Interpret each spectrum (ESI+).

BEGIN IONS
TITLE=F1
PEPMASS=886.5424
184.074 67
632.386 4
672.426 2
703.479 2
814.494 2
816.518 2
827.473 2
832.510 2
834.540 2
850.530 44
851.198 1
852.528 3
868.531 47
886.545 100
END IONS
Mass differences fit H2O to 868.531, 2 H2O to 850.530. No confident formula. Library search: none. RT = 510 s

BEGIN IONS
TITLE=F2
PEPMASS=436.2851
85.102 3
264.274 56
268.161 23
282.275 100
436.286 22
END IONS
Tentative composition C21H43NO6P+. Another ion of the same compound would help confirm this. RT = 498 s

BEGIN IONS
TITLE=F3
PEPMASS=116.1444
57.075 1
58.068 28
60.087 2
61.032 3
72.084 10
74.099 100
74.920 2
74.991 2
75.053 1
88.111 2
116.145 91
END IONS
Tentative composition C7H18N+. Some main peaks are unassigned, so the spectrum may be mixed. RT = 511 s

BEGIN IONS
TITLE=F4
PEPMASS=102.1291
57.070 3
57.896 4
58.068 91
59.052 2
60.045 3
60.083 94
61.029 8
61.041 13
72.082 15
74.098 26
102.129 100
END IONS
Mass differences fit C2H4 to 74.098, C3H6 to 60.083. Low-mass fragments fit 72.082 C4H10N+. No confident formula. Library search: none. RT = 510 s

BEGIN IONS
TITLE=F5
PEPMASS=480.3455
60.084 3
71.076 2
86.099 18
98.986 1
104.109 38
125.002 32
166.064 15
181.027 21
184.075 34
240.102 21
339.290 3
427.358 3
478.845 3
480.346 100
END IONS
Ion formula C24H51NO6P+; adduct and structure open. Likely class: Glycerophospholipids. RT = 509 s.
Annotated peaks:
  480.346 = C24H51NO6P+ precursor
  339.290 = C21H39O3+
  181.027 = C5H10O5P+
  125.002 = C2H6O4P+

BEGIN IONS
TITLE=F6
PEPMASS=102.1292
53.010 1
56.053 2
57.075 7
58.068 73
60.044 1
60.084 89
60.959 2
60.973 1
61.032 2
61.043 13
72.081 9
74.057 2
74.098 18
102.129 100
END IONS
Mass differences fit C2H4 to 74.098, C3H6 to 60.084. Low-mass fragments fit 72.081 C4H10N+. No confident formula. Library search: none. RT = 548 s

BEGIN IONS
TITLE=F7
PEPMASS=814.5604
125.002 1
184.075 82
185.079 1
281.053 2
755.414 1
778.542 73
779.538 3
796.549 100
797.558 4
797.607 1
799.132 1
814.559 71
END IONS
Tentative composition C44H81NO10P+. Likely class: Glycerophospholipids. RT = 546 s.
Annotated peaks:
  814.559 = C44H81NO10P+ precursor
  796.549 = C44H79NO9P+
  778.542 = C44H77NO8P+

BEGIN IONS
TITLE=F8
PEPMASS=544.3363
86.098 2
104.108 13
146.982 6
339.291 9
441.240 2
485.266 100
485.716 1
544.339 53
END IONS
A weak lead: LPC 18:1, C26H52NO7P, [M+Na]+. Another ion of the same compound would help confirm this. RT = 500 s.
Annotated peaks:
  544.339 = C26H52NNaO7P+ precursor
  485.266 = C23H43NaO7P+
  146.982 = C2H5NaO4P+
  104.108 = C5H14NO+

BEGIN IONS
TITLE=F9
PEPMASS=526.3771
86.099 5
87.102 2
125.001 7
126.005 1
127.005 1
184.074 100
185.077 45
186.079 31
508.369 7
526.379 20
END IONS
Tentative composition C26H55NO7P+. What was isolated is the M+2 isotope of that ion. RT = 525 s

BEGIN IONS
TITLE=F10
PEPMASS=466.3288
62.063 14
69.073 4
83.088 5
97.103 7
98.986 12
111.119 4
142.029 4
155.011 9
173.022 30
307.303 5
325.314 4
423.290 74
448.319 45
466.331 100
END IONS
Likely formula C23H48NO6P ([M+H]+, ion C23H49NO6P+). Likely class: Glycerophospholipids. RT = 522 s.
Annotated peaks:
  466.331 = C23H49NO6P+ precursor
  448.319 = C23H47NO5P+
  423.290 = C21H44O6P+
  325.314 = C21H41O2+
  307.303 = C21H39O+
  173.022 = C3H10O6P+
  155.011 = C3H8O5P+
  111.119 = C8H15+

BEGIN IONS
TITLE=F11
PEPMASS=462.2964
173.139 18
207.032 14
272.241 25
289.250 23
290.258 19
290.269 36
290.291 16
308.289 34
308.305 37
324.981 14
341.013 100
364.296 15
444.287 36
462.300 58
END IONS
Ion formula C23H45NO6P+; adduct and structure open. Another ion of the same compound would help confirm this. RT = 503 s

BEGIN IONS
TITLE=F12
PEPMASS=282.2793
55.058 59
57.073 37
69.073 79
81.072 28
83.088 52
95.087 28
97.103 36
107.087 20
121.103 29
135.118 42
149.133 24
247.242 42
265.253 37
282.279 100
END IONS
Ion formula C18H36NO+; adduct and structure open. A better scan would help confirm this. Some main peaks are unassigned, so the spectrum may be mixed. RT = 529 s

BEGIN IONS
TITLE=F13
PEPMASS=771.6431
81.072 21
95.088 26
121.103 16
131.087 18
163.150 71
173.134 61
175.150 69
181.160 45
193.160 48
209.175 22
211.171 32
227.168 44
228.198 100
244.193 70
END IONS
Low-mass fragments fit 173.134 C13H17+, 163.150 C12H19+, 131.087 C10H11+, 121.103 C9H13+. No confident formula. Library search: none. RT = 540 s

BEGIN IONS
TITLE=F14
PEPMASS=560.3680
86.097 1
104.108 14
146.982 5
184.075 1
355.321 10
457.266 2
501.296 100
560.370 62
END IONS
Likely formula C27H56NO7P ([M+Na]+, ion C27H56NNaO7P+). Likely class: Glycerophospholipids. RT = 549 s.
Annotated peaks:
  560.370 = C27H56NNaO7P+ precursor
  501.296 = C24H47NaO7P+
  355.321 = C22H43O3+
  146.982 = C2H5NaO4P+
  104.108 = C5H14NO+

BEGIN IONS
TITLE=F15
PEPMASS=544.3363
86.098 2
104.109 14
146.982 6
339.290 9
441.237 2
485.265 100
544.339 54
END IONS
A weak lead: LPC 18:1, C26H52NO7P, [M+Na]+. Another ion of the same compound would help confirm this. RT = 498 s.
Annotated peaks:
  544.339 = C26H52NNaO7P+ precursor
  485.265 = C23H43NaO7P+
  146.982 = C2H5NaO4P+
  104.109 = C5H14NO+

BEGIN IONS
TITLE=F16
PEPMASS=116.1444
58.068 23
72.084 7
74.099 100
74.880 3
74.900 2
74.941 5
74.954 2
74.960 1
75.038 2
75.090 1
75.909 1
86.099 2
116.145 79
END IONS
Tentative composition C7H18N+. Some main peaks are unassigned, so the spectrum may be mixed. RT = 506 s

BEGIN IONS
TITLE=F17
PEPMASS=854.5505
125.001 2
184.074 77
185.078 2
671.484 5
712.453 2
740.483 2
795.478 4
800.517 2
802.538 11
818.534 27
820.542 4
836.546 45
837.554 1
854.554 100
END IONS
Tentative composition C46H81NO11P+. RT = 544 s.
Annotated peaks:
  854.554 = C46H81NO11P+ precursor
  836.546 = C46H79NO10P+
  818.534 = C46H77NO9P+
  795.478 = C43H72O11P+
  184.074 = C5H15NO4P+

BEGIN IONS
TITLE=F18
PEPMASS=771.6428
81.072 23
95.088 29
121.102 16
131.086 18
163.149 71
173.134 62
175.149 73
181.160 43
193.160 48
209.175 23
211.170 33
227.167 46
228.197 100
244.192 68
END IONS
Low-mass fragments fit 173.134 C13H17+, 163.149 C12H19+, 131.086 C10H11+, 121.102 C9H13+. No confident formula. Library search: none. RT = 541 s

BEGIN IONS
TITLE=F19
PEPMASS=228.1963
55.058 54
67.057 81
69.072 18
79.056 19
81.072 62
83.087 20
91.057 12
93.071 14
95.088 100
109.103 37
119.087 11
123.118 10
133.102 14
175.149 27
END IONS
Low-mass fragments fit 123.118 C9H15+, 109.103 C8H13+. No confident formula. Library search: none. RT = 543 s

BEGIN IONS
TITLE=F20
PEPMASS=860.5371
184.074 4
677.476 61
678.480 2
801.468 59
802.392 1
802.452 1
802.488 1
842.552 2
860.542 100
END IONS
Likely the lipid PC 38:6;O2 (C46H80NO10P, [M+Na]+). RT = 548 s.
Annotated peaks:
  860.542 = C46H80NNaO10P+ precursor
  801.468 = C43H71NaO10P+

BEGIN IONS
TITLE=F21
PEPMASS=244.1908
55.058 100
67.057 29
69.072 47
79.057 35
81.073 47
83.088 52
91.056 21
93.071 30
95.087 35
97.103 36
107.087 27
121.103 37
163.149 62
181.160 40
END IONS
Ion formula C13H26NO3+; adduct and structure open. Another ion of the same compound would help confirm this. Some main peaks are unassigned, so the spectrum may be mixed. RT = 541 s

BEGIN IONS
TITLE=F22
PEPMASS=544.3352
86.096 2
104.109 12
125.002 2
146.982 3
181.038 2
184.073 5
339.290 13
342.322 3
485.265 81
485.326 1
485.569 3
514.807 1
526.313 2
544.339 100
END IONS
Likely formula C26H52NO7P ([M+Na]+, ion C26H52NNaO7P+). Likely class: Glycerophospholipids. RT = 522 s.
Annotated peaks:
  544.339 = C26H52NNaO7P+ precursor
  485.265 = C23H43NaO7P+
  146.982 = C2H5NaO4P+

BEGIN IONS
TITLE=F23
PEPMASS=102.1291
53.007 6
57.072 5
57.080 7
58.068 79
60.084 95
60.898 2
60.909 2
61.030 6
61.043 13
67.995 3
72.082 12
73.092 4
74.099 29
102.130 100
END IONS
Mass differences fit C2H4 to 74.099. Low-mass fragments fit 72.082 C4H10N+. No confident formula. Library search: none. RT = 542 s

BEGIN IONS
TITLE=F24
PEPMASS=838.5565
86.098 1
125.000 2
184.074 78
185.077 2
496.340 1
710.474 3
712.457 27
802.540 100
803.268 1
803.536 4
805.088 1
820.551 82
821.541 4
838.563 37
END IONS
A weak lead: PC 38:6;O2, C46H80NO10P, [M+H]+. RT = 545 s.
Annotated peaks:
  838.563 = C46H81NO10P+ precursor
  821.541 = C46H78O10P+
  820.551 = C46H79NO9P+
  802.540 = C46H77NO8P+
  712.457 = C38H67NO9P+
  184.074 = C5H15NO4P+

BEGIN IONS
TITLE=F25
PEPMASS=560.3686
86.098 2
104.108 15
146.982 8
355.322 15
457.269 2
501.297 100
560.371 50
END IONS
Likely formula C27H56NO7P ([M+Na]+, ion C27H56NNaO7P+). Likely class: Glycerophospholipids. RT = 543 s.
Annotated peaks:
  560.371 = C27H56NNaO7P+ precursor
  501.297 = C24H47NaO7P+
  355.322 = C22H43O3+
  146.982 = C2H5NaO4P+
  104.108 = C5H14NO+

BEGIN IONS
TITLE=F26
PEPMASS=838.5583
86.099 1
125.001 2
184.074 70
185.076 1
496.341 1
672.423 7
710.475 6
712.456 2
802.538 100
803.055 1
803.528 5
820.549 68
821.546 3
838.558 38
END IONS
A weak lead: PC 38:6;O2, C46H80NO10P, [M+H]+. RT = 548 s.
Annotated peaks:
  838.558 = C46H81NO10P+ precursor
  820.549 = C46H79NO9P+
  803.528 = C46H76O9P+
  802.538 = C46H77NO8P+
  710.475 = C39H69NO8P+
  672.423 = C35H63NO9P+
  184.074 = C5H15NO4P+

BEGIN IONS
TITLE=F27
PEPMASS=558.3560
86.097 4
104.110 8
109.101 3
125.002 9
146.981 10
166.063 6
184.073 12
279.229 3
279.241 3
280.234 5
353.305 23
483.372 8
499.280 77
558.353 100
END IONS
Likely the lipid LPC 19:1 (C27H54NO7P, [M+Na]+). RT = 510 s.
Annotated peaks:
  558.353 = C27H54NNaO7P+ precursor
  499.280 = C24H45NaO7P+
  279.229 = C16H32NaO2+
  146.981 = C2H5NaO4P+
  86.097 = C5H12N+

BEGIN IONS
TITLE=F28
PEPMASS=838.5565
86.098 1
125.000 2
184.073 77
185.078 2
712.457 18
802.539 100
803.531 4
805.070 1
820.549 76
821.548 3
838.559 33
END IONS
A weak lead: PC 38:6;O2, C46H80NO10P, [M+H]+. RT = 544 s.
Annotated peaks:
  838.559 = C46H81NO10P+ precursor
  820.549 = C46H79NO9P+
  803.531 = C46H76O9P+
  802.539 = C46H77NO8P+
  712.457 = C38H67NO9P+
  184.073 = C5H15NO4P+

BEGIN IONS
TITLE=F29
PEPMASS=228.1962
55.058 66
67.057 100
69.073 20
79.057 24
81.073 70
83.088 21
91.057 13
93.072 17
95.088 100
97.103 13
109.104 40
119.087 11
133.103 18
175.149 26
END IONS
No confident formula. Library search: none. RT = 540 s

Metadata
Sample origin: Homo sapiens
Acquired on: Q-Tof Premier
Study design: Serum metabolomics of human samples analysed by LC-MS on a Q-Tof Premier.
Material: serum
Method: Q-Tof Premier
Dataset: serum metabolomics
